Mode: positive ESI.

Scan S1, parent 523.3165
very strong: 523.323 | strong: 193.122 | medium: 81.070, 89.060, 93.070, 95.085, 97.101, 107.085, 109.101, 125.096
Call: Fragments with one fitting formula: 109.101 C8H13+, 107.085 C8H11+, 97.101 C7H13+, 95.085 C7H11+, 93.070 C7H9+, 89.060 C4H9O2+, 81.070 C6H9+. Possible markers: 89.060 (polyethylene glycol unit). It comes off at 314 s.

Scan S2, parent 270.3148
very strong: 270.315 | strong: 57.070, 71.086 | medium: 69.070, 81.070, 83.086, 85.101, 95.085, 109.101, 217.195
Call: Tentative composition C18H40N+. A better scan would help confirm this. (p = 0.75). It comes off at 317 s.
Fragment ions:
- 57.070: C4H9+
- 69.070: C5H9+
- 71.086: C5H11+
- 83.086: C6H11+
- 85.101: C6H13+
- 270.315: precursor

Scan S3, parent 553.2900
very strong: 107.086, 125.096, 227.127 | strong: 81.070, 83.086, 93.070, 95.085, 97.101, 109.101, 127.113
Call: Fragments with one fitting formula: 109.101 C8H13+, 107.086 C8H11+, 97.101 C7H13+, 95.085 C7H11+, 93.070 C7H9+, 83.086 C6H11+, 81.070 C6H9+. It comes off at 309 s.

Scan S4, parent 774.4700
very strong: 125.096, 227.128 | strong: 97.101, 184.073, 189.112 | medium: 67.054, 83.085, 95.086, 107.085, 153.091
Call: Fragments with one fitting formula: 107.085 C8H11+, 97.101 C7H13+, 95.086 C7H11+, 83.085 C6H11+, 67.054 C5H7+. It comes off at 311 s.

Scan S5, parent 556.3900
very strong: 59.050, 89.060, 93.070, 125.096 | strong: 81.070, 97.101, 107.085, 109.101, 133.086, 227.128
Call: Fragments with one fitting formula: 109.101 C8H13+, 107.085 C8H11+, 97.101 C7H13+, 93.070 C7H9+, 89.060 C4H9O2+, 81.070 C6H9+, 59.050 C3H7O+. Possible markers: 89.060 (polyethylene glycol unit). It comes off at 310 s.

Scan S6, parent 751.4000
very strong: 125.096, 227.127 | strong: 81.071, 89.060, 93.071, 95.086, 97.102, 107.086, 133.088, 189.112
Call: Fragments with one fitting formula: 107.086 C8H11+, 97.102 C7H13+, 95.086 C7H11+, 93.071 C7H9+, 89.060 C4H9O2+, 81.071 C6H9+. Possible markers: 89.060 (polyethylene glycol unit). It comes off at 303 s.

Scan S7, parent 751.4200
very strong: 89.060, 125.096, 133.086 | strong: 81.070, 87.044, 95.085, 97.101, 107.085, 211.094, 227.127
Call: Fragments with one fitting formula: 107.085 C8H11+, 97.101 C7H13+, 95.085 C7H11+, 89.060 C4H9O2+, 87.044 C4H7O2+, 81.070 C6H9+. Possible markers: 89.060 (polyethylene glycol unit). It comes off at 311 s.

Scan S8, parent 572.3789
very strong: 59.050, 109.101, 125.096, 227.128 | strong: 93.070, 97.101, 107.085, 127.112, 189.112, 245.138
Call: Candidate ion formulas, none certain: C30H54NO9+ (100% of fragment height). Fragments with one fitting formula: 109.101 C8H13+, 107.085 C8H11+, 97.101 C7H13+, 93.070 C7H9+, 59.050 C3H7O+. It comes off at 307 s.

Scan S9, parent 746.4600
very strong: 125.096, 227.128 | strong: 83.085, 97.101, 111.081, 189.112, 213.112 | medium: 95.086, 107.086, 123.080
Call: Fragments with one fitting formula: 107.086 C8H11+, 97.101 C7H13+, 95.086 C7H11+, 83.085 C6H11+. It comes off at 303 s.

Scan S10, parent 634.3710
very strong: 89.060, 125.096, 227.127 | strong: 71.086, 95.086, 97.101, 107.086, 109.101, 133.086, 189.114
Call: Tentative composition C36H53NNaO7+. The call may need more than this one scan. (p = 0.51). It comes off at 307 s.
Fragment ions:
- 71.086: C5H11+
- 95.086: C7H11+
- 97.101: C7H13+
- 107.086: C8H11+
- 109.101: C8H13+
- 189.114: C12H15NO+•
- 227.127: C12H19O4+

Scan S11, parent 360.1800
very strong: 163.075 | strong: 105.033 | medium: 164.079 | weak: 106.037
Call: Tentatively Di(propylene glycol) dibenzoate, CC(COCC(C)OC(=O)c1ccccc1)OC(=O)c1ccccc1 (C20H22O5, [M+NH4]+). Class: Benzene and substituted derivatives. (p = 0.63). It comes off at 315 s.
Possible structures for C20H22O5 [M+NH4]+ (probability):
- 0.63 Di(propylene glycol) dibenzoate, CC(COCC(C)OC(=O)c1ccccc1)OC(=O)c1ccccc1
- 0.14 2-(2-benzoyloxypropoxy)propyl benzoate, CC(COC(=O)c1ccccc1)OCC(C)OC(=O)c1ccccc1
- 0.06 2-(1-benzoyloxypropan-2-yloxy)propyl benzoate, CC(COC(=O)c1ccccc1)OC(C)COC(=O)c1ccccc1
- 0.04 3-(3-benzoyloxypropoxy)propyl benzoate, O=C(OCCCOCCCOC(=O)c1ccccc1)c1ccccc1
- 0.13 none of these
Fragment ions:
- 105.033: C7H5O+
- 163.075: C10H11O2+

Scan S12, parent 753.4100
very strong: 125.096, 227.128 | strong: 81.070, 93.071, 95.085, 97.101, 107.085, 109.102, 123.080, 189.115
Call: Fragments with one fitting formula: 107.085 C8H11+, 97.101 C7H13+, 95.085 C7H11+, 93.071 C7H9+, 81.070 C6H9+. It comes off at 306 s.

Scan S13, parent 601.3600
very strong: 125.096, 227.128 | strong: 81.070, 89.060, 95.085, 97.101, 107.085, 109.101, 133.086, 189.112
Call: Likely formula C31H52O11 ([M+H]+, ion C31H53O11+). This ion alone may not settle the call. (p = 0.76). It comes off at 303 s.
Fragment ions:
- 81.070: C6H9+
- 89.060: C4H9O2+
- 95.085: C7H11+
- 97.101: C7H13+
- 107.085: C8H11+
- 109.101: C8H13+
- 133.086: C6H13O3+
- 189.112: C9H17O4+
- 227.128: C12H19O4+

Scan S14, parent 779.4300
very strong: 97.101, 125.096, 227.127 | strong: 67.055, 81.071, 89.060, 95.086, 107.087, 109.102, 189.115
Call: Fragments with one fitting formula: 107.087 C8H11+, 97.101 C7H13+, 95.086 C7H11+, 89.060 C4H9O2+, 81.071 C6H9+, 67.055 C5H7+. Possible markers: 89.060 (polyethylene glycol unit). It comes off at 311 s.

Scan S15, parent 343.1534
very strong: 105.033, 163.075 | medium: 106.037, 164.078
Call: Tentatively Di(propylene glycol) dibenzoate, CC(COCC(C)OC(=O)c1ccccc1)OC(=O)c1ccccc1 (C20H22O5, [M+H]+). Class: Benzene and substituted derivatives. (p = 0.61). It comes off at 314 s.
Possible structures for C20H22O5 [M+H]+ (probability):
- 0.61 Di(propylene glycol) dibenzoate, CC(COCC(C)OC(=O)c1ccccc1)OC(=O)c1ccccc1
- 0.11 2-(2-benzoyloxypropoxy)propyl benzoate, CC(COC(=O)c1ccccc1)OCC(C)OC(=O)c1ccccc1
- 0.10 3-(3-benzoyloxypropoxy)propyl benzoate, O=C(OCCCOCCCOC(=O)c1ccccc1)c1ccccc1
- 0.09 2-(1-benzoyloxypropan-2-yloxy)propyl benzoate, CC(COC(=O)c1ccccc1)OC(C)COC(=O)c1ccccc1
- 0.09 none of these
Fragment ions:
- 105.033: C7H5O+
- 163.075: C10H11O2+

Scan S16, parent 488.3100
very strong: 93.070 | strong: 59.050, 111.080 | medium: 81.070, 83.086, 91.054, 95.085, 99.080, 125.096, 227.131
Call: Fragments with one fitting formula: 95.085 C7H11+, 93.070 C7H9+, 91.054 C7H7+, 83.086 C6H11+, 81.070 C6H9+, 59.050 C3H7O+. Possible markers: 91.054 (benzyl or tropylium). It comes off at 308 s.

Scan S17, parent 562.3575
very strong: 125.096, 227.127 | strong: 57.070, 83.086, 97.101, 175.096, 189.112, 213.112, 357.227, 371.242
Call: Tentative composition C28H52NO10+. It comes off at 312 s.
Fragment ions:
- 57.070: C4H9+
- 83.086: C6H11+
- 97.101: C7H13+
- 175.096: C8H15O4+
- 189.112: C9H17O4+
- 213.112: C11H17O4+
- 227.127: C12H19O4+
- 357.227: C19H33O6+
- 371.242: C20H35O6+

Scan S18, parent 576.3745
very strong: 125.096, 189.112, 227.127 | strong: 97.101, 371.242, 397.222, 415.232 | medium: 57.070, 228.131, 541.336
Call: Tentative composition C29H54NO10+. It comes off at 317 s.
Fragment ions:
- 57.070: C4H9+
- 97.101: C7H13+
- 189.112: C9H17O4+
- 227.127: C12H19O4+
- 371.242: C20H35O6+
- 415.232: C21H35O8+
- 541.336: C29H49O9+ (H2O + NH3 lost)

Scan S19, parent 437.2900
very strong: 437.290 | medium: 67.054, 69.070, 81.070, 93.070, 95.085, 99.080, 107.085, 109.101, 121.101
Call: Tentative composition C25H41O6+. (p = 0.82). It comes off at 311 s.
Fragment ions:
- 67.054: C5H7+
- 69.070: C5H9+
- 81.070: C6H9+
- 93.070: C7H9+
- 95.085: C7H11+
- 99.080: C6H11O+
- 107.085: C8H11+
- 109.101: C8H13+
- 437.290: precursor

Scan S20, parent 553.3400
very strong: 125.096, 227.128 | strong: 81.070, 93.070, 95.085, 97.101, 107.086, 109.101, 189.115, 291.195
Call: Candidate ion formulas, none certain: C29H50N2O6P+ (100% of fragment height). Fragments with one fitting formula: 109.101 C8H13+, 107.086 C8H11+, 97.101 C7H13+, 95.085 C7H11+, 93.070 C7H9+, 81.070 C6H9+. It comes off at 305 s.

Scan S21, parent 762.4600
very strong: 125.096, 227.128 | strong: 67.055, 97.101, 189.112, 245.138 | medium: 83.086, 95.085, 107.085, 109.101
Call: Fragments with one fitting formula: 109.101 C8H13+, 107.085 C8H11+, 97.101 C7H13+, 95.085 C7H11+, 83.086 C6H11+, 67.055 C5H7+. It comes off at 303 s.

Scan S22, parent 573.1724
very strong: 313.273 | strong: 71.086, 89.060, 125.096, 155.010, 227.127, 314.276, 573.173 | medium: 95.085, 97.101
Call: Likely formula C30H30O10 ([M+Na]+, ion C30H30NaO10+). This ion alone may not settle the call. (p = 0.74). It comes off at 312 s.
Fragment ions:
- 71.086: C5H11+
- 89.060: C4H9O2+
- 95.085: C7H11+
- 97.101: C7H13+
- 227.127: C12H19O4+
- 573.173: precursor

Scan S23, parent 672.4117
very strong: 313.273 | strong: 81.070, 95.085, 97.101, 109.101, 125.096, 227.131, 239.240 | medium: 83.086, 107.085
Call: Tentative composition C31H62NO14+. (p = 0.58). It comes off at 305 s.
Fragment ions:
- 81.070: C6H9+
- 83.086: C6H11+
- 95.085: C7H11+
- 97.101: C7H13+
- 107.085: C8H11+
- 109.101: C8H13+
- 227.131: C15H17NO+•
- 313.273: C19H37O3+

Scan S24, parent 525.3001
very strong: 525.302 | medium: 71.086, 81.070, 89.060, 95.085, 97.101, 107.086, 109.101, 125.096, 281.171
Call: Candidate ion formulas, none certain: C27H45N2O6S+ (96% of fragment height). Fragments with one fitting formula: 109.101 C8H13+, 107.086 C8H11+, 97.101 C7H13+, 95.085 C7H11+, 89.060 C4H9O2+, 81.070 C6H9+, 71.086 C5H11+. Possible markers: 89.060 (polyethylene glycol unit). It comes off at 311 s.

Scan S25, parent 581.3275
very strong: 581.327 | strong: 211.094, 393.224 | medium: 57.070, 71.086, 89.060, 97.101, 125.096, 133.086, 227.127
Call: Tentative composition C29H50NaO10+. It comes off at 317 s.
Fragment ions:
- 57.070: C4H9+
- 71.086: C5H11+
- 89.060: C4H9O2+
- 97.101: C7H13+
- 133.086: C6H13O3+
- 211.094: C9H16NaO4+
- 227.127: C12H19O4+
- 393.224: C20H34NaO6+
- 581.327: precursor

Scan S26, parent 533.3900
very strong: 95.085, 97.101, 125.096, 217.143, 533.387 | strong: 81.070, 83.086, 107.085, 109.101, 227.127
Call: Fragments with one fitting formula: 109.101 C8H13+, 107.085 C8H11+, 97.101 C7H13+, 95.085 C7H11+, 83.086 C6H11+, 81.070 C6H9+. It comes off at 309 s.

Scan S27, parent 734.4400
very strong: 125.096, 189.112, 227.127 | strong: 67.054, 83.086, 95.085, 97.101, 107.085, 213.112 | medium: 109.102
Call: Candidate ion formulas, none certain: C47H60NO6+ (88% of fragment height). Fragments with one fitting formula: 107.085 C8H11+, 97.101 C7H13+, 95.085 C7H11+, 83.086 C6H11+, 67.054 C5H7+. It comes off at 310 s.

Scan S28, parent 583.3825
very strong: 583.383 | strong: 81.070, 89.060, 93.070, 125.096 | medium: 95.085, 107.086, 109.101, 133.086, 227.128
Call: Fragments with one fitting formula: 109.101 C8H13+, 107.086 C8H11+, 95.085 C7H11+, 93.070 C7H9+, 89.060 C4H9O2+, 81.070 C6H9+. Possible markers: 89.060 (polyethylene glycol unit). It comes off at 311 s.

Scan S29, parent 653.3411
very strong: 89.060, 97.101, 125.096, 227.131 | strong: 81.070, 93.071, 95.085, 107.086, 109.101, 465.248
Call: Fragments with one fitting formula: 109.101 C8H13+, 107.086 C8H11+, 97.101 C7H13+, 95.085 C7H11+, 93.071 C7H9+, 89.060 C4H9O2+, 81.070 C6H9+. Possible markers: 89.060 (polyethylene glycol unit). It comes off at 310 s.

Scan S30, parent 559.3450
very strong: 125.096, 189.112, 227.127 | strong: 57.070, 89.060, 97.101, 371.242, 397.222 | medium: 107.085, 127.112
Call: Tentative composition C29H51O10+. It comes off at 317 s.
Fragment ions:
- 57.070: C4H9+
- 89.060: C4H9O2+
- 97.101: C7H13+
- 107.085: C8H11+
- 127.112: C8H15O+
- 189.112: C9H17O4+
- 227.127: C12H19O4+
- 371.242: C20H35O6+
- 397.222: C21H33O7+

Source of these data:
Organism or sample type: Homo sapiens
Instrument: Q Exactive
Preparation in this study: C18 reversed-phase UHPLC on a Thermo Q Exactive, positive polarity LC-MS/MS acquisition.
Method: C18 RP-UHPLC, positive mode, Q Exactive
Material: feces
Data set: ONR HumanStudy
Repository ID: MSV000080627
